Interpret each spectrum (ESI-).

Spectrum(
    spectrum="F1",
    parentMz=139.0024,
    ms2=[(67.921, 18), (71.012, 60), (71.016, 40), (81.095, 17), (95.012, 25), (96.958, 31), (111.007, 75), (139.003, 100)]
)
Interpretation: Reads as inorganic or metal-containing ion. A better scan would help confirm this. Eluted at 25.2 min. Collision energy 21.5.

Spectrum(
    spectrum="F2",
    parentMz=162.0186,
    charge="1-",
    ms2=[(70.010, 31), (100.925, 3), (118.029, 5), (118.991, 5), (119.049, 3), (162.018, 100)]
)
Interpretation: Reads as inorganic or metal-containing ion. A better scan would help confirm this. Eluted at 25.2 min. Collision energy 21.5.

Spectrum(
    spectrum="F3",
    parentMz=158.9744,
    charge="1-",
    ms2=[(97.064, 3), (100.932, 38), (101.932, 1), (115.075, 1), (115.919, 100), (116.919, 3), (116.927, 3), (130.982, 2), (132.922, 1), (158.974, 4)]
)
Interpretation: Reads as inorganic or metal-containing ion. Eluted at 25.2 min. Collision energy 21.5.

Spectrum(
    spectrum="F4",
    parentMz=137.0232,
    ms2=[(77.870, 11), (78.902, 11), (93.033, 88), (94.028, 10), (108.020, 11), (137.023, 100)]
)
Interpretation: Reads as inorganic or metal-containing ion. A better scan would help confirm this. Eluted at 25.2 min. Collision energy 21.5.

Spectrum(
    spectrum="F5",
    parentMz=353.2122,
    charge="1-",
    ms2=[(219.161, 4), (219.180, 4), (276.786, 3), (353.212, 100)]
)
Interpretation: Best ion formula, uncertain: C23H29O3-. A better scan would help confirm this. Eluted at 25.2 min. Collision energy 21.5.

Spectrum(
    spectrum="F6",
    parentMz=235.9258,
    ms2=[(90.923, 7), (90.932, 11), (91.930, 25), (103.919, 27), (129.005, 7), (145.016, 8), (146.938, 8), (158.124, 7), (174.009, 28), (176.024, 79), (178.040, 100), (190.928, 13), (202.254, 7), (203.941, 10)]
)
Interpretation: Reads as inorganic or metal-containing ion. Eluted at 25.2 min. Collision energy 21.5.

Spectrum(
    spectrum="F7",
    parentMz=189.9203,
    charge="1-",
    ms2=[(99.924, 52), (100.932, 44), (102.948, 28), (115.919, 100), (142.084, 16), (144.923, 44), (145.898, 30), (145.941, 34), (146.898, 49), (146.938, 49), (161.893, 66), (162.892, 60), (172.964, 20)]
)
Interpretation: Reads as inorganic or metal-containing ion. Eluted at 25.2 min. Collision energy 21.5.

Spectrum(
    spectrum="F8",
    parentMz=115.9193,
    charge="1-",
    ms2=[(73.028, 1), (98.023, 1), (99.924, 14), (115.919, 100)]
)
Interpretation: Reads as inorganic or metal-containing ion. Eluted at 25.2 min. Collision energy 21.5.

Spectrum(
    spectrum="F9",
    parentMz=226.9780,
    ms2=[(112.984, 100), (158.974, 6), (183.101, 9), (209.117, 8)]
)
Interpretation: Reads as inorganic or metal-containing ion. A better scan would help confirm this. Eluted at 25.2 min. Collision energy 21.5.

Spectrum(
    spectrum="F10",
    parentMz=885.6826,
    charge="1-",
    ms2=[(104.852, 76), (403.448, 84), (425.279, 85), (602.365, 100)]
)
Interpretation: Best ion formula, uncertain: C54H93O9-. A better scan would help confirm this. Much of the strong signal is not assigned to this ion. Eluted at 25.2 min. Collision energy 21.5.

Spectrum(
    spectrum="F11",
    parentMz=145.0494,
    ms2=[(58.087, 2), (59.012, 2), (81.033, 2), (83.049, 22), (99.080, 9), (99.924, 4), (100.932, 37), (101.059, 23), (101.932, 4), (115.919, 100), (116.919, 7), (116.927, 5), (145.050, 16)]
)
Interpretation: Reads as inorganic or metal-containing ion. A better scan would help confirm this. The spectrum may be mixed. Eluted at 25.2 min. Collision energy 21.5.

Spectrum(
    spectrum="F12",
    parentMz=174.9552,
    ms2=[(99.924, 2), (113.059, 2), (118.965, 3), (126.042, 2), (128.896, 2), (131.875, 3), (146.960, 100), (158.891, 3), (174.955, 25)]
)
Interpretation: Reads as inorganic or metal-containing ion. Eluted at 25.2 min. Collision energy 21.5.

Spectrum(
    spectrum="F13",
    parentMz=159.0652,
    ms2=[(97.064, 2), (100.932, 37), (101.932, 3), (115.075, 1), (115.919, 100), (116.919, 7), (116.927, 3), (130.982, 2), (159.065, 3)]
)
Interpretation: Reads as inorganic or metal-containing ion. The spectrum may be mixed. Eluted at 25.2 min. Collision energy 21.5.

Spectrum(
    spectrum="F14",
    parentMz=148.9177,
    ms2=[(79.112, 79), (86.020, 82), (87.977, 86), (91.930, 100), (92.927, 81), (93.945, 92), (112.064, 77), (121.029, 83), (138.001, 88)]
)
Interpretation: Reads as inorganic or metal-containing ion. A better scan would help confirm this. Eluted at 25.2 min. Collision energy 21.5.

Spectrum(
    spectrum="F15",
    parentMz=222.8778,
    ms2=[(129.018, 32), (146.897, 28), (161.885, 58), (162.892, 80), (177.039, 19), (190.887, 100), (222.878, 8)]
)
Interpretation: Reads as inorganic or metal-containing ion. The spectrum may be mixed. Eluted at 25.2 min. Collision energy 21.5.

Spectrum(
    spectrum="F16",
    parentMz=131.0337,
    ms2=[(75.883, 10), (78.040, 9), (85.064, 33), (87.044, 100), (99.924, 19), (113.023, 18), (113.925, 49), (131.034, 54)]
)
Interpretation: Neutral losses: CO2 to 87.044. The spectrum may be mixed. Eluted at 25.3 min. Collision energy 21.5.

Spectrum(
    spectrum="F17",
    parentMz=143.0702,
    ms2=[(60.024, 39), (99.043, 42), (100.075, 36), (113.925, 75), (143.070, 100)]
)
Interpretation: Reads as inorganic or metal-containing ion. A better scan would help confirm this. The spectrum may be mixed. Eluted at 25.3 min. Collision energy 21.5.

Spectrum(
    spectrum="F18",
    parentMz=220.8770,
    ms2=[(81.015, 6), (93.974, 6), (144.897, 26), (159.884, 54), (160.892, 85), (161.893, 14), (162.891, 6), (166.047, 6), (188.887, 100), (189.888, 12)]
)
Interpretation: Reads as inorganic or metal-containing ion. Eluted at 25.3 min. Collision energy 21.5.

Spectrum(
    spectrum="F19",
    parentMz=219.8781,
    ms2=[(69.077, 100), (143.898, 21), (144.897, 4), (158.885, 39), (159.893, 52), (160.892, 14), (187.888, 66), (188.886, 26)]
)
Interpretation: Reads as inorganic or metal-containing ion. Eluted at 25.3 min. Collision energy 21.5.

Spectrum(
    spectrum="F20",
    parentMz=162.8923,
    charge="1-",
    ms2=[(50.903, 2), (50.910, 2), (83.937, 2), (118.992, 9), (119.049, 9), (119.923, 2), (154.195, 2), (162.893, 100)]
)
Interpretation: Reads as inorganic or metal-containing ion. A better scan would help confirm this. Eluted at 25.3 min. Collision energy 21.5.

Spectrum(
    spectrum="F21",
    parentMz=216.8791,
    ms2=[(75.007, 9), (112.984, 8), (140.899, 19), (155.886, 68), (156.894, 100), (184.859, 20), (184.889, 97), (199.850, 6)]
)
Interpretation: Reads as inorganic or metal-containing ion. Eluted at 25.3 min. Collision energy 21.5.

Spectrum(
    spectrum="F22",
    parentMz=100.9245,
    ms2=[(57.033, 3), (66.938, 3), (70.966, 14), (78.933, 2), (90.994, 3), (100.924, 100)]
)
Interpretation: Reads as inorganic or metal-containing ion. The spectrum may be mixed. Eluted at 25.3 min. Collision energy 21.5.

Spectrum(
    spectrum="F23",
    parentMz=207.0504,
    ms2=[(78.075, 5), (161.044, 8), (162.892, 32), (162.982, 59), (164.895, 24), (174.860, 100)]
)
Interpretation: Reads as inorganic or metal-containing ion. The spectrum may be mixed. Eluted at 25.3 min. Collision energy 21.5.

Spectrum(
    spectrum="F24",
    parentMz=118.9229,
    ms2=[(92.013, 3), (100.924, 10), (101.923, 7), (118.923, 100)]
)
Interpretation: Reads as inorganic or metal-containing ion. A better scan would help confirm this. The spectrum may be mixed. Eluted at 25.3 min. Collision energy 21.5.

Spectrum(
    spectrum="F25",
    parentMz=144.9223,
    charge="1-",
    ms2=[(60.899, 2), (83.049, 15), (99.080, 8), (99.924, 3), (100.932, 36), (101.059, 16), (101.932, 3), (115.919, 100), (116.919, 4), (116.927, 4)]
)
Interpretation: Reads as inorganic or metal-containing ion. Eluted at 25.3 min. Collision energy 21.5.

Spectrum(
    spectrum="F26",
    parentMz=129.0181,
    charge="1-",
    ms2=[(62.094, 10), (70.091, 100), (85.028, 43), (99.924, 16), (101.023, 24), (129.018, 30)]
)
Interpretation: Reads as inorganic or metal-containing ion. A better scan would help confirm this. The spectrum may be mixed. Eluted at 25.3 min. Collision energy 21.5.

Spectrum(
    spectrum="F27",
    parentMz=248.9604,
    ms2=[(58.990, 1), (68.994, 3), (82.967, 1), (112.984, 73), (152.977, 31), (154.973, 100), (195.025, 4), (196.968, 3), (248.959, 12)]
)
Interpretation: Reads as inorganic or metal-containing ion. Eluted at 25.3 min. Collision energy 21.5.

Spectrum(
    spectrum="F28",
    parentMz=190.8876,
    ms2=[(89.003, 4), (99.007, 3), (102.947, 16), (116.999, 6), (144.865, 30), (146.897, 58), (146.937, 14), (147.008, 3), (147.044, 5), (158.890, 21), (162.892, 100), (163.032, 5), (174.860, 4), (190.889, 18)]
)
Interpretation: Reads as inorganic or metal-containing ion. The spectrum may be mixed. Eluted at 25.3 min. Collision energy 21.5.

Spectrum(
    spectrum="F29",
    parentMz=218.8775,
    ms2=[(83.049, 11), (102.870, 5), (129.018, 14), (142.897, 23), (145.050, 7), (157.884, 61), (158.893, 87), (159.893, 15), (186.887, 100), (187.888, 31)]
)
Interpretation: Reads as inorganic or metal-containing ion. Eluted at 25.3 min. Collision energy 21.5.

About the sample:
Source: Solanum lycopersicum
Instrument: Thermo Q Exactive Plus Orbitrap
Preparation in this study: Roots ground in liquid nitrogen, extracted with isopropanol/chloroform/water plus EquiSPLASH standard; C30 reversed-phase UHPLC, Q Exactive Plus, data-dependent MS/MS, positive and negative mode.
Treatment: hypoxia (48 h waterlogging)
Strain: Moneymaker
Method: C30 reversed phase, negative mode
Material: roots
Extract: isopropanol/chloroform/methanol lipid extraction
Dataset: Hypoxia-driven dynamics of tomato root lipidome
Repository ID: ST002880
